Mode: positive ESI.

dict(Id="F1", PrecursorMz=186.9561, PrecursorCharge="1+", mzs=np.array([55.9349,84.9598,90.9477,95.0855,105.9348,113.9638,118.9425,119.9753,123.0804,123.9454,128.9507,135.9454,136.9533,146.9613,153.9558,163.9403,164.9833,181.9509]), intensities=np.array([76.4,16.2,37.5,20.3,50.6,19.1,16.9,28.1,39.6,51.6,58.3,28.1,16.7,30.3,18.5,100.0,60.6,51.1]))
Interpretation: Reads as inorganic or metal-containing ion. Observed at 8.2 min.

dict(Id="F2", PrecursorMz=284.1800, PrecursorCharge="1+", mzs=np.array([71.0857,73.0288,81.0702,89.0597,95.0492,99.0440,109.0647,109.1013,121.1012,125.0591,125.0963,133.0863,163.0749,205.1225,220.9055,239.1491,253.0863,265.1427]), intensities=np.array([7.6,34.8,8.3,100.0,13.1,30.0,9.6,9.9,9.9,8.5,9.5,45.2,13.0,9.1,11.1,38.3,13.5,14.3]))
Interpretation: Low-mass fragments fit 133.0863 C6H13O3+, 109.1013 C8H13+, 89.0597 C4H9O2+, 81.0702 C6H9+, 73.0288 C3H5O2+, 71.0857 C5H11+. Observed at 8.3 min.

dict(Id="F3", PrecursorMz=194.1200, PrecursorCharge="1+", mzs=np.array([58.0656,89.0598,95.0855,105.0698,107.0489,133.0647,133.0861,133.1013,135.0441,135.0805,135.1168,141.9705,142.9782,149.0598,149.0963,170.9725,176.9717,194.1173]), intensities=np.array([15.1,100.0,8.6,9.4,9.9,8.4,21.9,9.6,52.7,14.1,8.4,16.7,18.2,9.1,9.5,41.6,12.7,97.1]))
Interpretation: Likely formula C11H15NO2 ([M+H]+, ion C11H16NO2+). Observed at 8.1 min.
Peaks: 194.1173 = C11H16NO2+ precursor; 149.0963 = C10H13O+ (loss of CH3NO); 149.0598 = C9H9O2+ (loss of C2H7N); 135.1168 = C10H15+ (loss of CHNO2); 135.0805 = C9H11O+ (loss of C2H5NO); 135.0441 = C8H7O2+ (loss of C3H9N); 133.1013 = C10H13+ (loss of CH3NO2); 133.0647 = C9H9O+ (loss of C2H7NO); 107.0489 = C7H7O+ (loss of C4H9NO); 105.0698 = C8H9+ (loss of C3H7NO2); 95.0855 = C7H11+ (loss of C4H5NO2); 58.0656 = C3H8N+

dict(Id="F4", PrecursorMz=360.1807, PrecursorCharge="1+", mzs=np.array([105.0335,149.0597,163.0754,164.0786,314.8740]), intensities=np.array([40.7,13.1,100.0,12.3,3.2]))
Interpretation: Tentatively Di(propylene glycol) dibenzoate, CC(COCC(C)OC(=O)c1ccccc1)OC(=O)c1ccccc1 (C20H22O5, [M+NH4]+). Likely class: Benzene and substituted derivatives. Observed at 8.2 min.
Possible structures for C20H22O5 [M+NH4]+ (probability): Di(propylene glycol) dibenzoate, CC(COCC(C)OC(=O)c1ccccc1)OC(=O)c1ccccc1: 62%; 2-(2-benzoyloxypropoxy)propyl benzoate, CC(COC(=O)c1ccccc1)OCC(C)OC(=O)c1ccccc1: 14%; 2-(1-benzoyloxypropan-2-yloxy)propyl benzoate, CC(COC(=O)c1ccccc1)OC(C)COC(=O)c1ccccc1: 6%; 3-(3-benzoyloxypropoxy)propyl benzoate, O=C(OCCCOCCCOC(=O)c1ccccc1)c1ccccc1: 4%; other: 14%
Peaks: 163.0754 = C10H11O2+; 149.0597 = C9H9O2+; 105.0335 = C7H5O+

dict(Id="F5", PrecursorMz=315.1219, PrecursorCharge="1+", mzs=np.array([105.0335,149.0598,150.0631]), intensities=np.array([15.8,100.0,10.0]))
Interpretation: [M+H]+ of C18H18O5, probably Diethylene glycol dibenzoate, O=C(OCCOCCOC(=O)c1ccccc1)c1ccccc1. Observed at 8.2 min.
Possible structures for C18H18O5 [M+H]+ (probability): Diethylene glycol dibenzoate, O=C(OCCOCCOC(=O)c1ccccc1)c1ccccc1: 84%; other: 16%
Peaks: 149.0598 = C9H9O2+ (*CCOC(=O)c1ccccc1); 105.0335 = C7H5O+ benzoyl

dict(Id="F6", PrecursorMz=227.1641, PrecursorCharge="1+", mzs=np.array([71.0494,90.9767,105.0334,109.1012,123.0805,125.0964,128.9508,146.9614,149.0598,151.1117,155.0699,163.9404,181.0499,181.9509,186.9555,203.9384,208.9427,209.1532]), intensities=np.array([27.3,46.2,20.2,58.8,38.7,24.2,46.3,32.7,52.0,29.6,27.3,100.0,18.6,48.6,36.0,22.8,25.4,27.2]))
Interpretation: Likely formula C13H22O3 ([M+H]+, ion C13H23O3+). Much of the strong signal is not assigned to this ion. Observed at 8.2 min.

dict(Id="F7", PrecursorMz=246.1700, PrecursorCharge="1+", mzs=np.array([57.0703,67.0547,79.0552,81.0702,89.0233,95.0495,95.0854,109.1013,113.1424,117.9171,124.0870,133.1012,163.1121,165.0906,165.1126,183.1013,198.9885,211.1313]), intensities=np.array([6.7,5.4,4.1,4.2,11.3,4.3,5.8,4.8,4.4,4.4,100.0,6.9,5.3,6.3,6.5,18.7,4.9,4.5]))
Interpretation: Tentative composition C12H24NO4+. Observed at 8.3 min.

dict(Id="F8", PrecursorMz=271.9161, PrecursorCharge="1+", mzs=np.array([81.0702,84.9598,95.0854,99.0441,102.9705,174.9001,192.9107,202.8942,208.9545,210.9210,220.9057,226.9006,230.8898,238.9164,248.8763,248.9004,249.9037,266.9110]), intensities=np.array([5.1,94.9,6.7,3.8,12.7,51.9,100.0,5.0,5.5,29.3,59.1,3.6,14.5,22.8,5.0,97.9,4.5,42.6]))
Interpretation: Reads as inorganic or metal-containing ion. Observed at 8.1 min.

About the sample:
Sample origin: Homo sapiens
Acquired on: Q Exactive
Sample: time: day 5; material: arm skin swab; extract: ethanol-water (9:1); method: C18 reverse phase, positive ESI, Q Exactive
Keywords: SEED, untargeted metabolomics, fecal
